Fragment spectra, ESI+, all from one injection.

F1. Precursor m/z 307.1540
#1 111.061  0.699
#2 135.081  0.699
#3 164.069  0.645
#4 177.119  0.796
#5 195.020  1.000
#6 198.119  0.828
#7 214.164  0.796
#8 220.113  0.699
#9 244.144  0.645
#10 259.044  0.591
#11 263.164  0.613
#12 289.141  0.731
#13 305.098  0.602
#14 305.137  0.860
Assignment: Mass differences fit H2O to 289.141, CO2 to 263.164. Low-mass fragments fit 135.081 C9H11O+. No confident formula. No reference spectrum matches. It comes off at 174 s.

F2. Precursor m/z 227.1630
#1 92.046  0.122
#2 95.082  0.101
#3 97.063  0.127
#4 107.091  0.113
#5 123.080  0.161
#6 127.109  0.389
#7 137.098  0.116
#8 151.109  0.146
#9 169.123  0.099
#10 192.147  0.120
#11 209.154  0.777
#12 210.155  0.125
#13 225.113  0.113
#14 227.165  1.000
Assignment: Likely formula C13H22O3 ([M+H]+, ion C13H23O3+). It comes off at 176 s.

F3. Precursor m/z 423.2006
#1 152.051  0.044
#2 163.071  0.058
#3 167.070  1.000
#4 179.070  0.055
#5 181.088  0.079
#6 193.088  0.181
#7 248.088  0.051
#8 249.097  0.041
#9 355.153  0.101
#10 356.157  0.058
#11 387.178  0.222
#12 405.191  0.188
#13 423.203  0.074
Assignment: Tentatively 5,5'-Dimethoxysecoisolariciresinol, COc1cc(CC(CO)C(CO)Cc2cc(OC)c(O)c(OC)c2)cc(OC)c1O (C22H30O8, [M+H]+). Estimated probability 0.55. It comes off at 177 s.
Peak formulas, by exact mass: 167.070: C9H11O3+; 179.070: C10H11O3+; 249.097: C10H17O7+ (C12H14O lost); 355.153: C21H23O5+ (CH8O3 lost); 387.178: C22H27O6+ (2 H2O lost); 405.191: C22H29O7+ (H2O lost); 423.203: C22H31O8+ precursor
Structure candidates for C22H30O8 [M+H]+, most likely first: 5,5'-Dimethoxysecoisolariciresinol, COc1cc(CC(CO)C(CO)Cc2cc(OC)c(O)c(OC)c2)cc(OC)c1O 0.55; something else 0.45

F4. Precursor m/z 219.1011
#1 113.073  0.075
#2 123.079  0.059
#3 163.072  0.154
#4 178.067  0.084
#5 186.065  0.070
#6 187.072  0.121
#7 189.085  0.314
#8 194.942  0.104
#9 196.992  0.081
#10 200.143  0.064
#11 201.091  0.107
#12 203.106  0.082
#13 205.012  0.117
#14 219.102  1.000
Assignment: Ion formula C13H15O3+; adduct and structure open. A better scan would help confirm this. It comes off at 177 s.

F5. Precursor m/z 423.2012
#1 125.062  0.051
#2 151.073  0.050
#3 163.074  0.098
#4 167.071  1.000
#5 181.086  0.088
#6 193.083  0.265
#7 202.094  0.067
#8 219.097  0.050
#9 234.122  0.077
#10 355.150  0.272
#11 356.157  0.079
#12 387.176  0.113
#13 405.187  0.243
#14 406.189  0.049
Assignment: Tentatively 5,5'-Dimethoxysecoisolariciresinol, COc1cc(CC(CO)C(CO)Cc2cc(OC)c(O)c(OC)c2)cc(OC)c1O (C22H30O8, [M+H]+). Estimated probability 0.54. It comes off at 178 s.
Peak formulas, by exact mass: 163.074: C10H11O2+; 167.071: C9H11O3+; 181.086: C10H13O3+; 355.150: C21H23O5+ (CH8O3 lost); 387.176: C22H27O6+ (2 H2O lost); 405.187: C22H29O7+ (H2O lost)
Structure candidates for C22H30O8 [M+H]+, most likely first: 5,5'-Dimethoxysecoisolariciresinol, COc1cc(CC(CO)C(CO)Cc2cc(OC)c(O)c(OC)c2)cc(OC)c1O 0.54; something else 0.46

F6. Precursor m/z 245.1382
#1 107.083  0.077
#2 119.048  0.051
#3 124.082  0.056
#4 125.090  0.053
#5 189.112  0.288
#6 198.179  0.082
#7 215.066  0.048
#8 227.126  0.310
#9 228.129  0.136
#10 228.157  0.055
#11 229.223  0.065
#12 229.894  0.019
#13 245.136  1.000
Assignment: Best ion formula, uncertain: C12H21O5+. A better scan would help confirm this. Estimated probability 0.79. It comes off at 181 s.
Peak formulas, by exact mass: 119.048: C8H7O+ (C4H14O4 lost); 189.112: C9H17O4+ (C3H4O lost); 227.126: C12H19O4+ (H2O lost); 245.136: C12H21O5+ precursor

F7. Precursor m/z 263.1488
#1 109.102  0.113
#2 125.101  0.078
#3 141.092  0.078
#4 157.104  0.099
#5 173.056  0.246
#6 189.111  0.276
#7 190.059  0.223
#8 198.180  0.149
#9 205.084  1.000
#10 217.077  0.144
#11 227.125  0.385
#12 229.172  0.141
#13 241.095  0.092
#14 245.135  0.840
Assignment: Ion formula C12H23O6+; adduct and structure open. A better scan would help confirm this. It comes off at 181 s.

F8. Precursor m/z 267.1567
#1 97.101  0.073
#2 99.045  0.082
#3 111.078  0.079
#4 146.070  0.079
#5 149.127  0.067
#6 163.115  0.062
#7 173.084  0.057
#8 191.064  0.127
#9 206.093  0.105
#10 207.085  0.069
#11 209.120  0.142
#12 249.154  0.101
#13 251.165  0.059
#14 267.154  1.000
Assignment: Low-mass fragments fit 149.127 C6H17N2O2+, 97.101 C7H13+. No confident formula. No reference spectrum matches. It comes off at 182 s.

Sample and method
Organism: Homo sapiens
Mass spectrometer: maXis
Preparation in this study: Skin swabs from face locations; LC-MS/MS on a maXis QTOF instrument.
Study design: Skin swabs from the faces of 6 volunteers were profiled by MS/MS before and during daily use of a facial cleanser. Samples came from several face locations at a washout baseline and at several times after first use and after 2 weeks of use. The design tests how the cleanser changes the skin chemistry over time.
Treatment: no cleanser (washout, water only)
Material: facial skin swab
Time: end of washout, week 4
Title: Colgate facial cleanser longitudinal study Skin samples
